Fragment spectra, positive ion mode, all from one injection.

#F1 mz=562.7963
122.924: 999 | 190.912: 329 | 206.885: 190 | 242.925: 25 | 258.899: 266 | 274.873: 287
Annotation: Reads as inorganic or metal-containing ion. (p = 0.80). Observed at 106 s.

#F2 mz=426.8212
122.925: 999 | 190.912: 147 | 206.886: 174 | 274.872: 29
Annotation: Reads as inorganic or metal-containing ion. (p = 0.80). Observed at 106 s.

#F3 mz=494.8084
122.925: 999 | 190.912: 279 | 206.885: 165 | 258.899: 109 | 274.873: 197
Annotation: Reads as inorganic or metal-containing ion. (p = 0.80). Observed at 106 s.

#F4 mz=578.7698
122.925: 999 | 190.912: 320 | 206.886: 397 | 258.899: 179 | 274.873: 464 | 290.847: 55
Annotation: Reads as inorganic or metal-containing ion. (p = 0.80). Observed at 106 s.

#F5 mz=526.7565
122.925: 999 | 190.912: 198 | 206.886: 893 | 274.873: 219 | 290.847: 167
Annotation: Reads as inorganic or metal-containing ion. (p = 0.80). Observed at 107 s.

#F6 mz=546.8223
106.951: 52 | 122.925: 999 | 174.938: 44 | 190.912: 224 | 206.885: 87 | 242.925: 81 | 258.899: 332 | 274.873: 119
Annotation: Reads as inorganic or metal-containing ion. (p = 0.80). Observed at 105 s.

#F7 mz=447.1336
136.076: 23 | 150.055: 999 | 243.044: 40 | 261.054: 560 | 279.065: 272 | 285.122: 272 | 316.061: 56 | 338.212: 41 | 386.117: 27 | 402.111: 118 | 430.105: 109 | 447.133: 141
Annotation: Ranked ion formulas (unconfirmed): C20H23N4O6S+ 0.37. Observed at 200 s.

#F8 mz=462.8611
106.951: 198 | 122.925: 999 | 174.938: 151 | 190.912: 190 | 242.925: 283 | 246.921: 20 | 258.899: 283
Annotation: Reads as inorganic or metal-containing ion. (p = 0.80). Observed at 105 s.

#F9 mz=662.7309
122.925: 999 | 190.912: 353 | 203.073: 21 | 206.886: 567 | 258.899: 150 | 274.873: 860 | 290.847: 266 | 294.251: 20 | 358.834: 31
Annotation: Reads as inorganic or metal-containing ion. (p = 0.80). Observed at 106 s.

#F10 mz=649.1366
123.078: 59 C6H12NaO+ | 138.090: 52 | 304.672: 56 | 325.032: 125 C15H10NaO7+ | 338.209: 115 | 338.246: 47 | 338.267: 60 | 470.354: 73 | 487.084: 999 C21H20NaO12+ loss of C6H10O5 | 649.135: 526 C27H30NaO17+ (precursor)
Annotation: [M+Na]+ of C27H30O17; probably Quercetin-3,4'-O-di-beta-glucoside, O=c1c(OC2OC(CO)C(O)C(O)C2O)c(-c2ccc(OC3OC(CO)C(O)C(O)C3O)c(O)c2)oc2cc(O)cc(O)c12 or a near isomer. Class: Flavonoids. (p = 0.74). Observed at 209 s.
Possible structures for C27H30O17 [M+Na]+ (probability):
0.22 q-Gal-glu, O=c1c(OC2OC(CO)C(O)C(O)C2O)c(-c2ccc(O)c(O)c2)oc2cc(OC3OC(CO)C(O)C(O)C3O)cc(O)c12
0.07 Quercetin 7,4'-diglucoside, O=c1c(O)c(-c2ccc(OC3OC(CO)C(O)C(O)C3O)c(O)c2)oc2cc(OC3OC(CO)C(O)C(O)C3O)cc(O)c12
0.05 Quercetin-3,4'-O-di-beta-glucoside, O=c1c(OC2OC(CO)C(O)C(O)C2O)c(-c2ccc(OC3OC(CO)C(O)C(O)C3O)c(O)c2)oc2cc(O)cc(O)c12
0.04 O=c1c(O)c(-c2ccc(OC3OC(CO)C(O)C(O)C3O)c(O)c2)oc2cc(O)cc(OC3OC(CO)C(O)C(O)C3O)c12
0.03 O=c1c(OC2OC(CO)C(O)C(O)C2O)c(-c2ccc(O)c(O)c2)oc2cc(O)cc(OC3OC(CO)C(O)C(O)C3O)c12
0.59 not listed

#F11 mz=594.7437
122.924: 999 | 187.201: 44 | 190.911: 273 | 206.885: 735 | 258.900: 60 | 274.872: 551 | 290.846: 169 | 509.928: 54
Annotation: Reads as inorganic or metal-containing ion. (p = 0.80). Observed at 107 s.

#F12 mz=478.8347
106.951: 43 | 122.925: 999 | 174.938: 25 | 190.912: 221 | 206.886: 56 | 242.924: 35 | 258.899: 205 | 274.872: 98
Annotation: Reads as inorganic or metal-containing ion. (p = 0.80). Observed at 107 s.

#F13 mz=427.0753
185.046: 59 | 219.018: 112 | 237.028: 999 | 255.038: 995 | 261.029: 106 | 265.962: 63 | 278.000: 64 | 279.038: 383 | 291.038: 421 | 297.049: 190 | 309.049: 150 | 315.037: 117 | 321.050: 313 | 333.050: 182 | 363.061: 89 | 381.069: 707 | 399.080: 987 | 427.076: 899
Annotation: Mass differences fit CO to 399.080, CH2O2 to 381.069. Observed at 109 s.

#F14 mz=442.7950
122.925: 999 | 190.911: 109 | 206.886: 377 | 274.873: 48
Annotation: Reads as inorganic or metal-containing ion. (p = 0.80). Observed at 107 s.

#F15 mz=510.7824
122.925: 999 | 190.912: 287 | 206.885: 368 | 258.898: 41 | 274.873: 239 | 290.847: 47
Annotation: Reads as inorganic or metal-containing ion. (p = 0.80). Observed at 106 s.

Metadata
Organism: Thunbergia mysorensis
MS platform: Orbitrap Fusion
Study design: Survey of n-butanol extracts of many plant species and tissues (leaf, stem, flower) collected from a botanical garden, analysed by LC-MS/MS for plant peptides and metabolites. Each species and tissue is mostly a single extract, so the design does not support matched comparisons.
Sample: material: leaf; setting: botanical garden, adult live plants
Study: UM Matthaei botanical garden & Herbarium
